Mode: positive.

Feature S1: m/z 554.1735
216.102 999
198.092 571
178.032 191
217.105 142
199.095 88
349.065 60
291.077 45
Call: Candidate ion formulas, none certain: C31H28N3O5S+ (100% of fragment height). Retention time: 1354 s.

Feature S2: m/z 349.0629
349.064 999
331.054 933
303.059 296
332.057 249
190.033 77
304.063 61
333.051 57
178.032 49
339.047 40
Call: Candidate ion formulas, none certain: C13H14N2NaO8+ (62% of fragment height). If right, neutral C13H14N2O8, [M+Na]+. Under C13H14N2NaO8+: assigned ions: 331.054 C13H12N2NaO7+, 303.059 C12H12N2NaO6+, 178.032 C3H9NNaO6+. Losses from the precursor: H2O to 331.054, CH2O2 to 303.059. Retention time: 1323 s.

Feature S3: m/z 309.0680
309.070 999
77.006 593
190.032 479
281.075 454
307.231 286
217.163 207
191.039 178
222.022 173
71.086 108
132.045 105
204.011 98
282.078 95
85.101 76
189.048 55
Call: Losses from the precursor: CO to 281.075. Low-mass fragments fit 85.101 C6H13+, 71.086 C5H11+. Retention time: 1315 s.

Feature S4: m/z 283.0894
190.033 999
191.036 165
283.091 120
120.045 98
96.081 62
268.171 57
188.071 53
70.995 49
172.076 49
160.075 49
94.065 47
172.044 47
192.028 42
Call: Candidate ion formulas, none certain: C16H15N2OS+ (61% of fragment height). If right, neutral C16H14N2OS, [M+H]+. Under C16H15N2OS+: fragments: 172.076 C11H10NO+, 160.075 C10H10NO+, 120.045 C7H6NO+, 96.081 C6H10N+, 94.065 C6H8N+, 70.995 C3H3S+. Retention time: 1311 s.

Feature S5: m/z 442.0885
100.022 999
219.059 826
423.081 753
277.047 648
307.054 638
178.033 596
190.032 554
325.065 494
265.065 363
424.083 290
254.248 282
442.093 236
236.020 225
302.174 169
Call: Tentative composition C21H20N3O4S2+. Retention time: 1337 s.
Assigned peaks: 442.093 C21H20N3O4S2+ (precursor) | 325.065 C17H13N2O3S+ | 307.054 C17H11N2O2S+ | 277.047 C13H13N2OS2+ | 236.020 C11H10NOS2+ | 219.059 C11H11N2OS+ | 178.033 C9H8NOS+ | 100.022 C4H6NS+

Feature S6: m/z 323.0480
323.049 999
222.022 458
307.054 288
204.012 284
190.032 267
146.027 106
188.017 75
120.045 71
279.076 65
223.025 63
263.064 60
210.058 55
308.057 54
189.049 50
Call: C17H11N2O3S+; most likely C17H10N2O3S as [M+H]+. No structure assigned. Retention time: 1367 s.

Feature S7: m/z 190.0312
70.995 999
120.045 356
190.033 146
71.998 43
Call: Tentatively Aeruginol, OCc1csc(-c2ccccc2O)n1 or a related isomer (C10H9NO2S, [M+H-H2O]+). Retention time: 1313 s.
Assigned peaks: 120.045 C7H6NO+ (C3H2S lost) | 70.995 C3H3S+
Chance of each structure for C10H9NO2S [M+H-H2O]+: Aeruginol, OCc1csc(-c2ccccc2O)n1, p=49% | not listed, p=51%

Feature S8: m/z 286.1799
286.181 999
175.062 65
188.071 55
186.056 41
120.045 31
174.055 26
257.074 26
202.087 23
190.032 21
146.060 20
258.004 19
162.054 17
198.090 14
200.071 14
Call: C18H24NO2+; most likely C18H23NO2 as [M+H]+. No structure assigned. Retention time: 1334 s.
Assigned peaks: 286.181 C18H24NO2+ (precursor) | 202.087 C12H12NO2+ (C6H12 lost) | 200.071 C12H10NO2+ (C6H14 lost) | 188.071 C11H10NO2+ (C7H14 lost) | 186.056 C11H8NO2+ | 175.062 C10H9NO2+• | 174.055 C10H8NO2+ | 162.054 C9H8NO2+ | 146.060 C9H8NO+ | 120.045 C7H6NO+
Chance of each structure for C18H23NO2 [M+H]+: 1-hydroxy-2-(non-1-en-1-yl)quinolin-4-one, CCCCCCCC=Cc1cc(=O)c2ccccc2n1O, p=38% | 1-hydroxy-2-[(E)-non-2-enyl]quinolin-4-one, CCCCCCC=CCc1cc(=O)c2ccccc2n1O, p=7% | 3-(3-cyclohexylpropyl)-4-hydroxy-1H-quinolin-2-one, O=c1[nH]c2ccccc2c(O)c1CCCC1CCCCC1, p=4% | not listed, p=51%

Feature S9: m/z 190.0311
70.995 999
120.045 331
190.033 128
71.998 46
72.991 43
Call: Tentatively Aeruginol, OCc1csc(-c2ccccc2O)n1 or a related isomer (C10H9NO2S, [M+H-H2O]+). Retention time: 1315 s.
Assigned peaks: 120.045 C7H6NO+ (C3H2S lost) | 70.995 C3H3S+
Chance of each structure for C10H9NO2S [M+H-H2O]+: Aeruginol, OCc1csc(-c2ccccc2O)n1, p=49% | not listed, p=51%

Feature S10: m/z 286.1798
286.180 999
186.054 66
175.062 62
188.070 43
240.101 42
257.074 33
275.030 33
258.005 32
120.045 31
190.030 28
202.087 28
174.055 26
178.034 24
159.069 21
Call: C18H24NO2+; most likely C18H23NO2 as [M+H]+. No structure assigned. Retention time: 1332 s.

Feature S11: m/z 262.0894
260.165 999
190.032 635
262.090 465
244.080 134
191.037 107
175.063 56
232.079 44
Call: C14H16NO2S+; most likely C14H15NO2S as [M+H]+. No structure assigned. Retention time: 1366 s.

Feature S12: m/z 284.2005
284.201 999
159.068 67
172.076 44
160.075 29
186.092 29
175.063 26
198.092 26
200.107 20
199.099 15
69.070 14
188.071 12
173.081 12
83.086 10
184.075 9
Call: C19H26NO+; most likely C19H25NO as [M+H]+. No structure assigned. Likely class: Quinolines and derivatives. Retention time: 1348 s.
Assigned peaks: 284.201 C19H26NO+ (precursor) | 200.107 C13H14NO+ (C6H12 lost) | 199.099 C13H13NO+• | 198.092 C13H12NO+ (C6H14 lost) | 186.092 C12H12NO+ (C7H14 lost) | 172.076 C11H10NO+ | 160.075 C10H10NO+ | 159.068 C10H9NO+• | 83.086 C6H11+ | 69.070 C5H9+
Chance of each structure for C19H25NO [M+H]+: CCCCCCCC=CCc1cc(=O)c2ccccc2[nH]1 (in silico), p=10% | not listed, p=90%

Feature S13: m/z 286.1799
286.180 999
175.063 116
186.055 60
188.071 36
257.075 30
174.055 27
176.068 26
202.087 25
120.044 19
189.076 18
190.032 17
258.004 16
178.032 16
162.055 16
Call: C18H24NO2+; most likely C18H23NO2 as [M+H]+. No structure assigned. Retention time: 1335 s.
Assigned peaks: 286.180 C18H24NO2+ (precursor) | 202.087 C12H12NO2+ (C6H12 lost) | 188.071 C11H10NO2+ (C7H14 lost) | 186.055 C11H8NO2+ | 175.063 C10H9NO2+• | 174.055 C10H8NO2+ | 162.055 C9H8NO2+ | 120.044 C7H6NO+
Chance of each structure for C18H23NO2 [M+H]+: 1-hydroxy-2-(non-1-en-1-yl)quinolin-4-one, CCCCCCCC=Cc1cc(=O)c2ccccc2n1O, p=27% | 3-(3-cyclohexylpropyl)-4-hydroxy-1H-quinolin-2-one, O=c1[nH]c2ccccc2c(O)c1CCCC1CCCCC1, p=6% | 1-hydroxy-2-[(E)-non-2-enyl]quinolin-4-one, CCCCCCC=CCc1cc(=O)c2ccccc2n1O, p=6% | not listed, p=61%

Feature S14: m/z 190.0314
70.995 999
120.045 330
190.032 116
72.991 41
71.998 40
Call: Tentatively Aeruginol, OCc1csc(-c2ccccc2O)n1 or a related isomer (C10H9NO2S, [M+H-H2O]+). Retention time: 1312 s.
Assigned peaks: 120.045 C7H6NO+ (C3H2S lost) | 70.995 C3H3S+
Chance of each structure for C10H9NO2S [M+H-H2O]+: Aeruginol, OCc1csc(-c2ccccc2O)n1, p=49% | not listed, p=51%

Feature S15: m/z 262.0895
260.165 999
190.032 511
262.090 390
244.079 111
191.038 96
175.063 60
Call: C14H16NO2S+; most likely C14H15NO2S as [M+H]+. No structure assigned. Retention time: 1365 s.

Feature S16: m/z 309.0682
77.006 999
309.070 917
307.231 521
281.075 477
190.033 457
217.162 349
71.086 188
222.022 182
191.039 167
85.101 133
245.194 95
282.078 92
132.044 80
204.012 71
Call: Losses from the precursor: CO to 281.075. Low-mass fragments fit 85.101 C6H13+, 71.086 C5H11+. Retention time: 1314 s.

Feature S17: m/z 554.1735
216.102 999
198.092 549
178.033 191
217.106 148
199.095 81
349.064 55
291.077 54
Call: Candidate ion formulas, none certain: C31H28N3O5S+ (100% of fragment height); C25H29N3NaO10+ (94% of fragment height). Retention time: 1352 s.

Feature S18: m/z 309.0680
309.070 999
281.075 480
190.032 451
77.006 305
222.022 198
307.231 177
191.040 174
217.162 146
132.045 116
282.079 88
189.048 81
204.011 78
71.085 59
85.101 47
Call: Candidate ion formulas, none certain: C17H13N2O2S+ (74% of fragment height). Losses from the precursor: CO to 281.075. Low-mass fragments fit 85.101 C6H13+, 71.085 C5H11+. Retention time: 1317 s.

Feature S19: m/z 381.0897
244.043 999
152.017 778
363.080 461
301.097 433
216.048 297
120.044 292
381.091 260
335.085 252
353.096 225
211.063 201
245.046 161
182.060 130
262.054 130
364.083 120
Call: C20H17N2O4S+; most likely C20H16N2O4S as [M+H]+. No structure assigned. Retention time: 1355 s.
Assigned peaks: 381.091 C20H17N2O4S+ (precursor) | 363.080 C20H15N2O3S+ (H2O lost) | 353.096 C19H17N2O3S+ (CO lost) | 335.085 C19H15N2O2S+ (CH2O2 lost) | 301.097 C19H13N2O2+ (CH4O2S lost) | 262.054 C13H12NO3S+ | 244.043 C13H10NO2S+ | 216.048 C12H10NOS+ | 211.063 C13H9NO2+• | 182.060 C12H8NO+ | 152.017 C7H6NOS+ | 120.044 C7H6NO+

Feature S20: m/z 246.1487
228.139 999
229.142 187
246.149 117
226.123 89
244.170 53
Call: C15H20NO2+; most likely C15H19NO2 as [M+H]+. No structure assigned. Retention time: 1362 s.
Assigned peaks: 246.149 C15H20NO2+ (precursor) | 228.139 C15H18NO+ (H2O lost)

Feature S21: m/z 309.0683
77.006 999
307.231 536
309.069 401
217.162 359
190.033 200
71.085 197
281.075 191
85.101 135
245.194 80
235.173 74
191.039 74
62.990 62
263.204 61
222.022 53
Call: Tentative composition C17H13N2O2S+. Another ion of the same compound would help confirm this. Retention time: 1312 s.
Assigned peaks: 309.069 C17H13N2O2S+ (precursor) | 281.075 C16H13N2OS+ (CO lost) | 77.006 C2H5OS+ | 62.990 CH3OS+

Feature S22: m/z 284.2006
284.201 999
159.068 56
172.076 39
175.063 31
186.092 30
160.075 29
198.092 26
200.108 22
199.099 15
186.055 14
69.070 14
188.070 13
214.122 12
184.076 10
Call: C19H26NO+; most likely C19H25NO as [M+H]+. No structure assigned. Likely class: Quinolines and derivatives. Retention time: 1346 s.
Assigned peaks: 284.201 C19H26NO+ (precursor) | 214.122 C14H16NO+ (C5H10 lost) | 200.108 C13H14NO+ (C6H12 lost) | 199.099 C13H13NO+• | 198.092 C13H12NO+ (C6H14 lost) | 186.092 C12H12NO+ (C7H14 lost) | 184.076 C12H10NO+ | 172.076 C11H10NO+ | 160.075 C10H10NO+ | 159.068 C10H9NO+• | 69.070 C5H9+
Chance of each structure for C19H25NO [M+H]+: CCCCCCCC=CCc1cc(=O)c2ccccc2[nH]1 (in silico), p=10% | not listed, p=90%

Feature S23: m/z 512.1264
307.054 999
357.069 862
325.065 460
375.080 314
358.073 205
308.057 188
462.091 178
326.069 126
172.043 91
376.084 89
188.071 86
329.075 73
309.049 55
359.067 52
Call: Candidate ion formulas, none certain: C28H22N3O5S+ (100% of fragment height). Retention time: 1328 s.

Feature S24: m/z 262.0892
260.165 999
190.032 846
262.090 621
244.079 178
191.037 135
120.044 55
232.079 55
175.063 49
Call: C14H16NO2S+; most likely C14H15NO2S as [M+H]+. No structure assigned. Retention time: 1368 s.

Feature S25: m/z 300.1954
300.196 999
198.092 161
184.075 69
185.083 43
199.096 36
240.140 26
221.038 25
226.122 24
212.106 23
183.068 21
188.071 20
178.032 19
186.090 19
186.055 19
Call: Candidate ion formulas, none certain: C19H26NO2+ (60% of fragment height). If right, neutral C19H25NO2, [M+H]+. Under C19H26NO2+: fragment formulas: 226.122 C15H16NO+, 198.092 C13H12NO+, 188.071 C11H10NO2+, 186.055 C11H8NO2+, 184.075 C12H10NO+. Retention time: 1333 s.

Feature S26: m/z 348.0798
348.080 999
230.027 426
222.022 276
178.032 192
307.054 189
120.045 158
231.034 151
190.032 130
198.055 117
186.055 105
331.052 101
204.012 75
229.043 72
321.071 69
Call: Tentative composition C19H14N3O2S+. Retention time: 1367 s.
Assigned peaks: 348.080 C19H14N3O2S+ (precursor) | 307.054 C17H11N2O2S+ (C2H3N lost) | 230.027 C12H8NO2S+ | 229.043 C12H9N2OS+ | 204.012 C10H6NO2S+ | 198.055 C12H8NO2+ | 186.055 C11H8NO2+ | 178.032 C9H8NOS+ | 120.045 C7H6NO+

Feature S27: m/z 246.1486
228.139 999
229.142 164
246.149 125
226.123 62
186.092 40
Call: C15H20NO2+; most likely C15H19NO2 as [M+H]+. No structure assigned. Retention time: 1363 s.
Assigned peaks: 246.149 C15H20NO2+ (precursor) | 228.139 C15H18NO+ (H2O lost) | 186.092 C12H12NO+ (C3H8O lost)

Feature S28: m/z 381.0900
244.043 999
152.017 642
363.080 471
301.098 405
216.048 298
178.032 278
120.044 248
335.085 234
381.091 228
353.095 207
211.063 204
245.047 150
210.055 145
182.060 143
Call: C20H17N2O4S+; most likely C20H16N2O4S as [M+H]+. No structure assigned. Retention time: 1360 s.
Assigned peaks: 381.091 C20H17N2O4S+ (precursor) | 363.080 C20H15N2O3S+ (H2O lost) | 353.095 C19H17N2O3S+ (CO lost) | 335.085 C19H15N2O2S+ (CH2O2 lost) | 301.098 C19H13N2O2+ (CH4O2S lost) | 244.043 C13H10NO2S+ | 216.048 C12H10NOS+ | 211.063 C13H9NO2+• | 210.055 C13H8NO2+ | 182.060 C12H8NO+ | 178.032 C9H8NOS+ | 152.017 C7H6NOS+ | 120.044 C7H6NO+

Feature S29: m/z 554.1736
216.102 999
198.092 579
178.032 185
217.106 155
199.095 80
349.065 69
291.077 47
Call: Candidate ion formulas, none certain: C31H28N3O5S+ (98% of fragment height); C25H29N3NaO10+ (97% of fragment height). Retention time: 1351 s.

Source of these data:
Sample origin: Pseudomonas aeruginosa
Mass spectrometer: maXis
Preparation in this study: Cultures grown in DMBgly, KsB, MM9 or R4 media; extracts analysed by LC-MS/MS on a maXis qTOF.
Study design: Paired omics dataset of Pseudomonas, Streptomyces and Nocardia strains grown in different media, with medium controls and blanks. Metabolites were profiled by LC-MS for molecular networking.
Sample: medium: DMBgly; strain: TUEPA
Study: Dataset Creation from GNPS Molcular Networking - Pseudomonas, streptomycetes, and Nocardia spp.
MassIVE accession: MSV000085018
